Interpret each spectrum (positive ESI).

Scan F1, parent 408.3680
(89.0601,1000) (195.1226,395)(C8H19O5+) (133.0859,376) (107.0705,74)(C4H11O3+) (151.0965,64)(C6H15O4+) (177.1120,60) (57.0705,59)(C4H9+) (90.0634,48) (71.0861,45)(C5H11+) (73.0290,43)(C3H5O2+)
What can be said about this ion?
[M+NH4]+ of C22H46O5; a weak lead is 2-[2-[2-(2-tetradecoxyethoxy)ethoxy]ethoxy]ethanol, CCCCCCCCCCCCCCOCCOCCOCCOCCO or something close to it. RT = 10.1 min.
Ranked candidates for C22H46O5 [M+NH4]+: 0.64 2-[2-[2-(2-tetradecoxyethoxy)ethoxy]ethoxy]ethanol, CCCCCCCCCCCCCCOCCOCCOCCOCCO; 0.36 none of these

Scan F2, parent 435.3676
(89.0602,1000) (133.0860,422) (74.0971,365) (239.1483,106) (87.0446,96)(C4H7O2+) (57.0705,83)(C4H9+) (195.1231,59)(C8H19O5+) (177.1122,52) (90.0636,43) (151.0970,39)
Best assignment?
[M+H]+ of C24H50O6; a weak lead is CCCCCCCCCCCCCCOCCOCCOCCOCCOCCO or something close to it. RT = 10.1 min.
Ranked candidates for C24H50O6 [M+H]+: 0.52 CCCCCCCCCCCCCCOCCOCCOCCOCCOCCO; 0.03 CCCCCCCCCCCCC(C)OCCOCCOCCOCCOCCO (in silico); 0.45 none of these

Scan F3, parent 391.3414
(89.0602,1000) (133.0859,349) (195.1227,199)(C8H19O5+) (74.0970,122) (57.0706,119)(C4H9+) (71.0862,75)(C5H11+) (107.0706,71)(C4H11O3+) (151.0964,59)(C6H15O4+) (85.1017,49)(C6H13+) (87.0447,48)(C4H7O2+)
What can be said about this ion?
[M+H]+ of C22H46O5; probably 2-[2-[2-(2-tetradecoxyethoxy)ethoxy]ethoxy]ethanol, CCCCCCCCCCCCCCOCCOCCOCCOCCO or a near isomer. RT = 10.2 min.
Ranked candidates for C22H46O5 [M+H]+: 0.70 2-[2-[2-(2-tetradecoxyethoxy)ethoxy]ethoxy]ethanol, CCCCCCCCCCCCCCOCCOCCOCCOCCO; 0.30 none of these

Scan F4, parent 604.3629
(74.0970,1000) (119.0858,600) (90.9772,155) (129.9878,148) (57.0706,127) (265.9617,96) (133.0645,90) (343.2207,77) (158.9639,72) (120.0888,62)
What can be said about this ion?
Small ions: 119.0858 C9H11+, 74.0970 C4H12N+. RT = 10.2 min

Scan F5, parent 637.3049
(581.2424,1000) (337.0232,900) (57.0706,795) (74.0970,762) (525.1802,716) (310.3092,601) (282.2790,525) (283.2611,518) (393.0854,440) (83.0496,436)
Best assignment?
Ion formula probably C33H51O8P2+. This scan alone may not settle the call. RT = 10.2 min

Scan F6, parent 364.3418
(89.0602,1000) (151.0965,560)(C6H15O4+) (73.0290,208)(C3H5O2+) (133.0860,129) (57.0705,120)(C4H9+) (217.1894,99) (74.0970,92) (71.0862,88)(C5H11+) (90.9772,56) (90.0633,55)
Which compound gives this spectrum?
[M+NH4]+ of C20H42O4; a weak lead is 2-[2-(2-tetradecoxyethoxy)ethoxy]ethanol, CCCCCCCCCCCCCCOCCOCCOCCO or something close to it. Likely class: Organooxygen compounds. RT = 10.2 min.
Ranked candidates for C20H42O4 [M+NH4]+: 0.70 2-[2-(2-tetradecoxyethoxy)ethoxy]ethanol, CCCCCCCCCCCCCCOCCOCCOCCO; 0.30 none of these

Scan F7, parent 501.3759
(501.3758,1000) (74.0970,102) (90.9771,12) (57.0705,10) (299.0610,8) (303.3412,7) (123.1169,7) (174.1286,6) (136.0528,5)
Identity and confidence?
The ion is C26H54NaO7+. Another ion of the same compound would help confirm this. RT = 10.2 min

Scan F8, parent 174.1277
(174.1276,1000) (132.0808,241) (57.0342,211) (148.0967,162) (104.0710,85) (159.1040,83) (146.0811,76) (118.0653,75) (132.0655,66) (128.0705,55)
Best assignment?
Ion formula probably C12H16N+. RT = 10.2 min

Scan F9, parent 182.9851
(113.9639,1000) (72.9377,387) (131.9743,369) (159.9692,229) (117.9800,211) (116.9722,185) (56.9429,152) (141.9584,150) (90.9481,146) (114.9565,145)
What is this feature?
Likely inorganic or metal-containing ion. RT = 10.2 min

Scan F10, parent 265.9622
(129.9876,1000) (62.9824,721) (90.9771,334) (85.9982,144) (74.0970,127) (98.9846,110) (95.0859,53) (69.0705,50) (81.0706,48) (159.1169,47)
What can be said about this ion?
Likely inorganic or metal-containing ion. RT = 10.2 min

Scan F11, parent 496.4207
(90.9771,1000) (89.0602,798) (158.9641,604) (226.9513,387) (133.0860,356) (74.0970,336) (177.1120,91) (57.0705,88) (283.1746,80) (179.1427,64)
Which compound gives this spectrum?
Ion formula probably C26H58NO7+. Some main peaks are unassigned, so the spectrum may be mixed. RT = 10.2 min

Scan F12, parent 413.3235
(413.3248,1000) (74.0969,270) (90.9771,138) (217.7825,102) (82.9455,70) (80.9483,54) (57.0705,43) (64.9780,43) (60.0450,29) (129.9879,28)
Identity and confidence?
The ion is C22H46NaO5+. Another ion of the same compound would help confirm this. RT = 10.3 min

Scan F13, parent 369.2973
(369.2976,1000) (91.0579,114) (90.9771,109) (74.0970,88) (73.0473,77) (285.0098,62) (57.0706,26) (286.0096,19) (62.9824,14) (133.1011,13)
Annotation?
Ion formula probably C20H42NaO4+. Another ion of the same compound would help confirm this. RT = 10.3 min

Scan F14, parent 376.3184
(376.3188,1000)(precursor) (89.0601,338) (74.0970,224)(C4H12N+) (73.0289,182)(C3H5O2+) (105.0701,174)(C8H9+) (90.9772,161) (57.0705,122)(C4H9+) (133.0861,87) (106.9505,70) (184.8886,67)
Identity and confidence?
Ion formula probably C22H43NNaO2+. Another ion of the same compound would help confirm this. RT = 10.3 min

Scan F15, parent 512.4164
(74.0970,1000) (89.0602,323)(C4H9O2+) (57.0706,156)(C4H9+) (133.0860,149)(C6H13O3+) (218.0205,37) (90.9772,34) (177.1125,33) (75.1004,33) (106.9511,24) (87.0444,20)
What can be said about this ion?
Ion formula probably C26H58NO8+. RT = 10.3 min

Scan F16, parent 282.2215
(282.2216,1000)(precursor) (80.9484,175) (134.0966,141)(C9H12N+) (57.0706,79)(C4H9+) (89.0601,74) (90.9769,70) (69.0704,66)(C5H9+) (211.1350,63) (83.0859,51)(C6H11+) (267.9989,40)
What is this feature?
C20H28N+; most likely C20H27N as [M+H]+. No structure assigned. This scan alone may not settle the call. RT = 10.3 min

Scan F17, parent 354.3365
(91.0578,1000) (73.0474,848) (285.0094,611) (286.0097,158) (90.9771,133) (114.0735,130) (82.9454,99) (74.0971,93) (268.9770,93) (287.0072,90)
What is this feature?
The ion is C22H44NO2+. This scan alone may not settle the call. Some main peaks are unassigned, so the spectrum may be mixed. RT = 10.3 min

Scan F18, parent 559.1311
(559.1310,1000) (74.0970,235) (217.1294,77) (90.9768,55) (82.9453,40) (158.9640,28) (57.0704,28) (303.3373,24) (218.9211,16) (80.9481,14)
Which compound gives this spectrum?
Small ions: 74.0970 C4H12N+, 57.0704 C4H9+. RT = 10.3 min

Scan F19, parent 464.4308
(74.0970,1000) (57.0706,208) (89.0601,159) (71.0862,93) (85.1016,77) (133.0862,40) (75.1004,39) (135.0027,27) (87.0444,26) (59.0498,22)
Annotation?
Small ions: 89.0601 C4H9O2+, 85.1016 C6H13+, 74.0970 C4H12N+, 71.0862 C5H11+. Possible markers: 89.0601 (polyethylene glycol unit). RT = 10.3 min

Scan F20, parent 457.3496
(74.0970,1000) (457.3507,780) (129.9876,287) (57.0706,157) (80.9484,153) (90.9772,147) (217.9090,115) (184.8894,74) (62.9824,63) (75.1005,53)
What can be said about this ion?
The ion is C24H50NaO6+. Another ion of the same compound would help confirm this. Some main peaks are unassigned, so the spectrum may be mixed. RT = 10.3 min

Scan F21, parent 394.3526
(89.0602,1000) (74.0970,761) (195.1224,422)(C8H19O5+) (133.0858,392) (57.0706,321)(C4H9+) (69.0706,130)(C5H9+) (129.9877,126) (95.0858,107)(C7H11+) (107.0707,102)(C4H11O3+) (101.0599,89)(C5H9O2+)
What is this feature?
Ion formula probably C21H48NO5+. The call may need more than this one scan. RT = 10.3 min

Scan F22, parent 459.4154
(74.0970,1000)(C4H12N+) (57.0706,113)(C4H9+) (129.9877,103) (75.1003,44) (90.9773,43) (80.9485,41) (218.0155,34) (62.9824,26) (89.0603,20) (82.9454,14)
Which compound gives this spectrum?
Ion formula probably C26H55N2O4+. RT = 10.4 min

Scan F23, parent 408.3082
(80.9483,1000) (89.0602,939) (74.0970,916)(C4H12N+) (90.9770,490) (133.0862,406) (81.0190,359)(CH5O4+) (195.1224,327) (217.0197,306) (57.0706,259)(C4H9+) (69.0706,208)(C5H9+)
Identity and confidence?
C22H43NNaO4+; most likely C22H43NO4 as [M+Na]+. No structure assigned. RT = 10.4 min

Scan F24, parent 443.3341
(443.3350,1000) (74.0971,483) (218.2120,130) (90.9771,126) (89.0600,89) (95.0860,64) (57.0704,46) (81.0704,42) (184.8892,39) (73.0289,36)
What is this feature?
Ion formula probably C23H48NaO6+. RT = 10.4 min

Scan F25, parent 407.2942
(407.2940,1000)(precursor) (281.1534,249)(C19H21O2+) (69.0705,139)(C5H9+) (81.0704,129)(C6H9+) (267.1377,96)(C18H19O2+) (255.1378,79)(C17H19O2+) (282.1569,61) (81.0190,45) (83.0861,45)(C6H11+) (227.1429,42)(C16H19O+)
What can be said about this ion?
Ion formula probably C28H39O2+. The call may need more than this one scan. RT = 10.4 min

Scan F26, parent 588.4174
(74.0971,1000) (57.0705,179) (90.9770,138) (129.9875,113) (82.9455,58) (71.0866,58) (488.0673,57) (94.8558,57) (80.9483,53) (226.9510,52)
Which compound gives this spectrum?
Small ions: 74.0971 C4H12N+, 57.0705 C4H9+. Candidate ion formulas, none certain: C30H64NNaO4PS+ 0.13. RT = 10.4 min

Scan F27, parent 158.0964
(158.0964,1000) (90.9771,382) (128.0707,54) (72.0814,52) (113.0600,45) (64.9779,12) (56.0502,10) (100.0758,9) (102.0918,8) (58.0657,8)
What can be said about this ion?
Ion formula probably C11H12N+. Possibly formed in the source. RT = 10.4 min

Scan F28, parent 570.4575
(89.0602,1000)(C4H9O2+) (133.0859,538)(C6H13O3+) (74.0970,375) (177.1121,107)(C8H17O4+) (57.0707,78)(C4H9+) (90.0632,59) (87.0443,43)(C4H7O2+) (134.0895,40) (71.0861,38) (73.0289,31)
What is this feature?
Ion formula probably C29H64NO9+. Likely class: Organooxygen compounds. RT = 10.4 min

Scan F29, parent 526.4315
(89.0602,1000) (74.0970,762) (133.0860,485) (129.9876,145) (57.0706,144)(C4H9+) (177.1117,101) (80.9483,86) (217.9133,67) (90.9771,53) (327.2035,48)
Best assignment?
Ion formula probably C27H60NO8+. Likely class: Organooxygen compounds. RT = 10.4 min

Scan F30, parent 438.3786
(89.0602,1000) (133.0861,494) (74.0970,463) (239.1490,218)(C10H23O6+) (90.9771,209) (129.9877,173) (159.0653,167)(C7H11O4+) (57.0705,166)(C4H9+) (69.0706,147)(C5H9+) (81.0704,130)(C6H9+)
Identity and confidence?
Ion formula probably C23H52NO6+. RT = 10.4 min

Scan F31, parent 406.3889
(74.0970,1000) (89.0601,426) (57.0705,211)(C4H9+) (360.3244,180) (133.0857,173) (195.1232,140) (69.0703,91)(C5H9+) (71.0860,59)(C5H11+) (361.3275,51) (81.0703,49)(C6H9+)
Identity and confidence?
Ion formula probably C23H52NO4+. RT = 10.4 min

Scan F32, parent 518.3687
(159.0652,1000)(C7H11O4+) (381.2996,312) (74.0970,135) (57.0342,97)(C3H5O+) (83.0860,83)(C6H11+) (160.0686,82) (382.3029,77) (69.0705,77)(C5H9+) (95.0860,75)(C7H11+) (81.0704,70)(C6H9+)
Which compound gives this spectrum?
[M+NH4]+ of C27H48O8; a weak lead is 1,3-diacetyloxypropan-2-yl 9-acetyloxyoctadecanoate, CCCCCCCCCC(CCCCCCCC(=O)OC(COC(C)=O)COC(C)=O)OC(C)=O or something close to it. RT = 10.5 min

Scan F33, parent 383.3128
(383.3131,1000)(precursor) (74.0970,375) (83.0861,327)(C6H11+) (69.0705,288)(C5H9+) (97.1016,253)(C7H13+) (338.3419,230) (57.0706,228)(C4H9+) (71.0860,186)(C5H11+) (95.0858,179)(C7H11+) (81.0703,155)(C6H9+)
Annotation?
C21H44NaO4+; most likely C21H44O4 as [M+Na]+. No structure assigned. Likely class: Organooxygen compounds. Another ion of the same compound would help confirm this. RT = 10.5 min

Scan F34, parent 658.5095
(74.0970,1000) (89.0602,887)(C4H9O2+) (133.0859,379)(C6H13O3+) (57.0705,118)(C4H9+) (177.1120,112)(C8H17O4+) (87.0443,78)(C4H7O2+) (90.0633,43) (134.0888,42) (75.1001,39) (129.9877,37)
What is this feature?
Ion formula probably C33H72NO11+. The call may need more than this one scan. RT = 10.5 min

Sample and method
Source given for the study: environmental samples
Instrument: Q Exactive HF
Preparation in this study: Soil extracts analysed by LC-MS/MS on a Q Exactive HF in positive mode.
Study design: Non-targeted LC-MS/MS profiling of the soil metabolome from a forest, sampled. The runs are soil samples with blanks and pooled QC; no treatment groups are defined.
Method: positive mode LC-MS/MS, Q Exactive HF
Material: forest soil
Setting: forest
Data set: Tuebingen Forest Soil Meta-Metabolome
Keywords: Soil, Meta-Metabolome
Repository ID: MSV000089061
